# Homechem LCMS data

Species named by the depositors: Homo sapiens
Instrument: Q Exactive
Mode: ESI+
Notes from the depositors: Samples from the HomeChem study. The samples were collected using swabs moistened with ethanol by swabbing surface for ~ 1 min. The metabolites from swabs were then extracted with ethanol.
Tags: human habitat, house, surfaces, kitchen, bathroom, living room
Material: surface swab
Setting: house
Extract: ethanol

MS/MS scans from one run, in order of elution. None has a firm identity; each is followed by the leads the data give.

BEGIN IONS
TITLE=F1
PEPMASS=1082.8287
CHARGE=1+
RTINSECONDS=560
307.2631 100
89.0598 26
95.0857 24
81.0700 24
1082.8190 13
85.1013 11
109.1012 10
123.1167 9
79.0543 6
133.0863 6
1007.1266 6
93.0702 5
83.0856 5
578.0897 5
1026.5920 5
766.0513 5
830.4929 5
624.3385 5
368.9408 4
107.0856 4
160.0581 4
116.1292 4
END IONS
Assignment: By mass alone: 123.1167 C9H15+, 109.1012 C8H13+, 95.0857 C7H11+, 93.0702 C7H9+, 89.0598 C4H9O2+, 85.1013 C6H13+, 83.0856 C6H11+, 81.0700 C6H9+, 79.0543 C6H7+. Often a marker: 89.0598 (polyethylene glycol unit); isomers are possible.

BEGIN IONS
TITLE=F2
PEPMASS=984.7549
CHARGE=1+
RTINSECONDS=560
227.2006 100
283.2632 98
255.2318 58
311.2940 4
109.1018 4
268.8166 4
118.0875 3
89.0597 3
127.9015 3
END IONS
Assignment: [M+NH4]+ of C52H102O15; a weak lead is CCCCCCCCCCCCCCCC(=O)OCCOCCOCCOCCOCCOCCOCCOCCOCCOCCOCCOCCOC(=O)CCCCCCCCCCC or something close to it. Likely class: Glycerolipids. (p = 0.68).
Chance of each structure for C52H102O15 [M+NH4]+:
CCCCCCCCCCCCCCCC(=O)OCCOCCOCCOCCOCCOCCOCCOCCOCCOCCOCCOCCOC(=O)CCCCCCCCCCC: 68%
not listed: 32%
Assigned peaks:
283.2632 = C18H35O2+
255.2318 = C16H31O2+
227.2006 = C14H27O2+

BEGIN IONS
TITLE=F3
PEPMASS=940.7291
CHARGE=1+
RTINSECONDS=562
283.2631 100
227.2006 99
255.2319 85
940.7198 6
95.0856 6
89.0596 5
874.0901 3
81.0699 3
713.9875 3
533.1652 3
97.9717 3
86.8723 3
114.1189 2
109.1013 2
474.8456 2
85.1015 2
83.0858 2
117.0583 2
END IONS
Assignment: [M+NH4]+ of C50H98O14; a weak lead is CCCCCCCCCCCCCCCC(=O)OCCOCCOCCOCCOCCOCCOCCOCCOCCOCCOCCOC(=O)CCCCCCCCCCC or something close to it. Likely class: Glycerolipids. (p = 0.62).
Chance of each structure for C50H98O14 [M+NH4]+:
CCCCCCCCCCCCCCCC(=O)OCCOCCOCCOCCOCCOCCOCCOCCOCCOCCOCCOC(=O)CCCCCCCCCCC: 62%
not listed: 38%
Assigned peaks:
940.7198 = C50H102NO14+ precursor
283.2631 = C18H35O2+
255.2319 = C16H31O2+
227.2006 = C14H27O2+
95.0856 = C7H11+

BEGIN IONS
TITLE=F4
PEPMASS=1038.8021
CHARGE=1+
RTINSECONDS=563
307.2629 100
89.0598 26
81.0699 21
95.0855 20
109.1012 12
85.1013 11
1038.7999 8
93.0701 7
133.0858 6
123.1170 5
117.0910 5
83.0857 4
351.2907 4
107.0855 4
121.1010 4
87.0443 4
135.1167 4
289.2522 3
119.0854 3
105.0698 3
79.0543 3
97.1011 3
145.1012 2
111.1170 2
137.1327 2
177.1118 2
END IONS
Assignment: By mass alone: 109.1012 C8H13+, 95.0855 C7H11+, 93.0701 C7H9+, 89.0598 C4H9O2+, 85.1013 C6H13+, 81.0699 C6H9+. Often a marker: 89.0598 (polyethylene glycol unit); isomers are possible.

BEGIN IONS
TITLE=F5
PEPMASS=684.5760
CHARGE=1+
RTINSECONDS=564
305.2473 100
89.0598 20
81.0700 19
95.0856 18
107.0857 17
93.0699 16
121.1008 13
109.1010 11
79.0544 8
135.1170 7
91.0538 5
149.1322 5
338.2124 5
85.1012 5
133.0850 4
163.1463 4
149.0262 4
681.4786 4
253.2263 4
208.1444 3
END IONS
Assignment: Formula candidates: C40H78NO7+, score 0.84. The first would be C40H77NO7 as [M+H]+. If C40H78NO7+: fragment formulas: 305.2473 C20H33O2+, 149.1322 C11H17+, 135.1170 C10H15+, 121.1008 C9H13+, 109.1010 C8H13+, 107.0857 C8H11+, 95.0856 C7H11+, 93.0699 C7H9+, 91.0538 C7H7+, 85.1012 C6H13+, 81.0700 C6H9+, 79.0544 C6H7+.

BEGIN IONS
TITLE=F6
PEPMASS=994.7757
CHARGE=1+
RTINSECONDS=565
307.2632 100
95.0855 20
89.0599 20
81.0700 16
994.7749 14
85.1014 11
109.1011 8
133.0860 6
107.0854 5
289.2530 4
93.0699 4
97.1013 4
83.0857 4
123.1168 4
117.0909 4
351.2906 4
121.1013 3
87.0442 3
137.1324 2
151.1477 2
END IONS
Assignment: By mass alone: 109.1011 C8H13+, 95.0855 C7H11+, 89.0599 C4H9O2+, 85.1014 C6H13+, 81.0700 C6H9+. Often a marker: 89.0599 (polyethylene glycol unit); isomers are possible.

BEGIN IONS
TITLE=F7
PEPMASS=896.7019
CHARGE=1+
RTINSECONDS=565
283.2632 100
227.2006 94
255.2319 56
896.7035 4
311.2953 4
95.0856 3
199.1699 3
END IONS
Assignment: [M+NH4]+ of C48H94O13; a weak lead is CCCCCCCCCCCCCCCC(=O)OCCOCCOCCOCCOCCOCCOCCOCCOCCOCCOC(=O)CCCCCCCCCCC or something close to it. (p = 0.60).
Chance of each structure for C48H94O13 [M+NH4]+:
CCCCCCCCCCCCCCCC(=O)OCCOCCOCCOCCOCCOCCOCCOCCOCCOCCOC(=O)CCCCCCCCCCC: 60%
not listed: 40%
Assigned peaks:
896.7035 = C48H98NO13+ precursor
311.2953 = C20H39O2+
283.2632 = C18H35O2+
255.2319 = C16H31O2+
227.2006 = C14H27O2+

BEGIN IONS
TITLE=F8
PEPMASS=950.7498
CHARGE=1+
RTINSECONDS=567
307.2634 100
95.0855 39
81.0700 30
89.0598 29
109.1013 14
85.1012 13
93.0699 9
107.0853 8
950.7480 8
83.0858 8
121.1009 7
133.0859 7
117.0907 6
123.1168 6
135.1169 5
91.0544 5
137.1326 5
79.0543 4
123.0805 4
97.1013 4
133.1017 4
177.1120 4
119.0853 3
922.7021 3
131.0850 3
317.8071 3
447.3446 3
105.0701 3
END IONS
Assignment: By mass alone: 135.1169 C10H15+, 123.1168 C9H15+, 121.1009 C9H13+, 117.0907 C6H13O2+, 109.1013 C8H13+, 107.0853 C8H11+, 95.0855 C7H11+, 93.0699 C7H9+, 91.0544 C7H7+, 89.0598 C4H9O2+, 85.1012 C6H13+, 83.0858 C6H11+, 81.0700 C6H9+. Often a marker: 89.0598 (polyethylene glycol unit); isomers are possible.

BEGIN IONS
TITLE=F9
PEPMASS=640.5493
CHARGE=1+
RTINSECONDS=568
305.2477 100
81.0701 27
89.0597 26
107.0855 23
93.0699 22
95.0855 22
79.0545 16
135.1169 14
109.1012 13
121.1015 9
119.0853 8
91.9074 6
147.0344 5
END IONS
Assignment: Tentative composition C36H75NNaO6+. Another ion of the same compound would help confirm this. (p = 0.51).
Assigned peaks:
305.2477 = C20H33O2+
135.1169 = C10H15+
121.1015 = C9H13+
119.0853 = C9H11+
109.1012 = C8H13+
107.0855 = C8H11+
95.0855 = C7H11+
93.0699 = C7H9+
81.0701 = C6H9+
79.0545 = C6H7+

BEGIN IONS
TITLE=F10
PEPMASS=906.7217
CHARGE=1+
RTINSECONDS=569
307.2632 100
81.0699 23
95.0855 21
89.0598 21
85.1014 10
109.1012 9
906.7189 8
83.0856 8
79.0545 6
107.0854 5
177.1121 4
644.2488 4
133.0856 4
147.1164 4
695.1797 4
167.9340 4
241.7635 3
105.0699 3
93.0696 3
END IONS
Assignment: By mass alone: 109.1012 C8H13+, 107.0854 C8H11+, 95.0855 C7H11+, 89.0598 C4H9O2+, 85.1014 C6H13+, 83.0856 C6H11+, 81.0699 C6H9+, 79.0545 C6H7+. Often a marker: 89.0598 (polyethylene glycol unit); isomers are possible.

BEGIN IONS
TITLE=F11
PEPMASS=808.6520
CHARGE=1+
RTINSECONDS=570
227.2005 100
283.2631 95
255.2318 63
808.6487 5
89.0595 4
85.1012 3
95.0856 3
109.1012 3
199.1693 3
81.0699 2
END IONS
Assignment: [M+NH4]+ of C44H86O11; a weak lead is CCCCCCCCCCCCCCCC(=O)OCCOCCOCCOCCOCCOCCOCCOCCOC(=O)CCCCCCCCCCC or something close to it. Likely class: Glycerolipids. (p = 0.55).
Chance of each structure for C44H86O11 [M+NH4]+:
CCCCCCCCCCCCCCCC(=O)OCCOCCOCCOCCOCCOCCOCCOCCOC(=O)CCCCCCCCCCC: 55%
CCCCCCCCCCCCCCCCCC(=O)OCCOCCOCCOCCOCCOCCOCCOCCOC(=O)CCCCCCCCC: 4%
CCCCCCCCCCCCCC(=O)OCCOCCOCCOCCOCCOCCOCCOCCOC(=O)CCCCCCCCCCCCC (in silico): 3%
not listed: 38%
Assigned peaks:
808.6487 = C44H90NO11+ precursor
283.2631 = C18H35O2+
255.2318 = C16H31O2+
227.2005 = C14H27O2+

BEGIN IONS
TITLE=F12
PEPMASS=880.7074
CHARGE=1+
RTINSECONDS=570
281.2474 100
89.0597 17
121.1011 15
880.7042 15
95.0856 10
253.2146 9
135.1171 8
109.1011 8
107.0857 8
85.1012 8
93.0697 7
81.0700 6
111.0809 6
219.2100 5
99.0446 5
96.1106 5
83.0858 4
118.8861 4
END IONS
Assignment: By mass alone: 135.1171 C10H15+, 121.1011 C9H13+, 111.0809 C7H11O+, 109.1011 C8H13+, 107.0857 C8H11+, 95.0856 C7H11+, 93.0697 C7H9+, 89.0597 C4H9O2+, 85.1012 C6H13+, 81.0700 C6H9+. Often a marker: 89.0597 (polyethylene glycol unit); isomers are possible.

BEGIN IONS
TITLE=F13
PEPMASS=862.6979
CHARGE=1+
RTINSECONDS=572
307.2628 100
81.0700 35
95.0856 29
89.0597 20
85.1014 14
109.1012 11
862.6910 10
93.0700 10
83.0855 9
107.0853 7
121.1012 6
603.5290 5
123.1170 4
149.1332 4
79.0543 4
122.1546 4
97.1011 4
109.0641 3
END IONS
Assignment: By mass alone: 121.1012 C9H13+, 109.1012 C8H13+, 107.0853 C8H11+, 95.0856 C7H11+, 93.0700 C7H9+, 89.0597 C4H9O2+, 85.1014 C6H13+, 83.0855 C6H11+, 81.0700 C6H9+. Often a marker: 89.0597 (polyethylene glycol unit); isomers are possible.

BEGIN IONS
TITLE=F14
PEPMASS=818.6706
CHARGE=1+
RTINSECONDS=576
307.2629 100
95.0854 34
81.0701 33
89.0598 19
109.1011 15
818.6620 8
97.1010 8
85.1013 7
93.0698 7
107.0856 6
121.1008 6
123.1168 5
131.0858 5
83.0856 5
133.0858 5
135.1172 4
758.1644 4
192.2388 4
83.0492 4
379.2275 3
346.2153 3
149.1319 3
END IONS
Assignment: By mass alone: 131.0858 C10H11+, 123.1168 C9H15+, 121.1008 C9H13+, 109.1011 C8H13+, 107.0856 C8H11+, 97.1010 C7H13+, 95.0854 C7H11+, 93.0698 C7H9+, 89.0598 C4H9O2+, 85.1013 C6H13+, 83.0856 C6H11+, 81.0701 C6H9+. Often a marker: 89.0598 (polyethylene glycol unit); isomers are possible.

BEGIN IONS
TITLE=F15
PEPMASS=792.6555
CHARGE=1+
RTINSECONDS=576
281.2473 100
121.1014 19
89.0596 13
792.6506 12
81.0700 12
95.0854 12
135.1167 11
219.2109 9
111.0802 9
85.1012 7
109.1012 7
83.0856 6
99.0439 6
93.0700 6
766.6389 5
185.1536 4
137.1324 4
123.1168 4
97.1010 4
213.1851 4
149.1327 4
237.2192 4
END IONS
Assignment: Tentative composition C44H90NO10+. Another ion of the same compound would help confirm this. (p = 0.66).
Assigned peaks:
792.6506 = C44H90NO10+ precursor
766.6389 = C42H88NO10+ (C2H2 lost)
281.2473 = C18H33O2+
219.2109 = C16H27+
213.1851 = C13H25O2+
185.1536 = C11H21O2+
149.1327 = C11H17+
137.1324 = C10H17+
135.1167 = C10H15+
123.1168 = C9H15+
121.1014 = C9H13+
111.0802 = C7H11O+
109.1012 = C8H13+
99.0439 = C5H7O2+
97.1010 = C7H13+
95.0854 = C7H11+
93.0700 = C7H9+
85.1012 = C6H13+
83.0856 = C6H11+
81.0700 = C6H9+

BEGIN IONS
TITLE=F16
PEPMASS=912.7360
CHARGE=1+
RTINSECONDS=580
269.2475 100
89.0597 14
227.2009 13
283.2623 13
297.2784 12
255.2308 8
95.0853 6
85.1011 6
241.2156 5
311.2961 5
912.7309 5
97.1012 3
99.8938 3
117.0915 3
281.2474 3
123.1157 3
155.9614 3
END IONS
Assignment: By mass alone: 95.0853 C7H11+, 89.0597 C4H9O2+, 85.1011 C6H13+.

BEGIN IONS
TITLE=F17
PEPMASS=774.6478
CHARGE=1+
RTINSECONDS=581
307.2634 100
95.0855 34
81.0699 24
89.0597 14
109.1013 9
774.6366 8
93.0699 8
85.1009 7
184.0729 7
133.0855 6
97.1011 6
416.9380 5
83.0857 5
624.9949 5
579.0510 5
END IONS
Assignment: By mass alone: 109.1013 C8H13+, 97.1011 C7H13+, 95.0855 C7H11+, 93.0699 C7H9+, 89.0597 C4H9O2+, 85.1009 C6H13+, 81.0699 C6H9+.

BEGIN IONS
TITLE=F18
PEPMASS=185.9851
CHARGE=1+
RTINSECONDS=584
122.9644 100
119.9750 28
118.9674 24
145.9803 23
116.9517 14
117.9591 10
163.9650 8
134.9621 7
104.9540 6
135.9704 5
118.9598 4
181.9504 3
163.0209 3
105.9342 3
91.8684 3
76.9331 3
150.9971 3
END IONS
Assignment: Reads as inorganic or metal-containing ion. (p = 0.65)
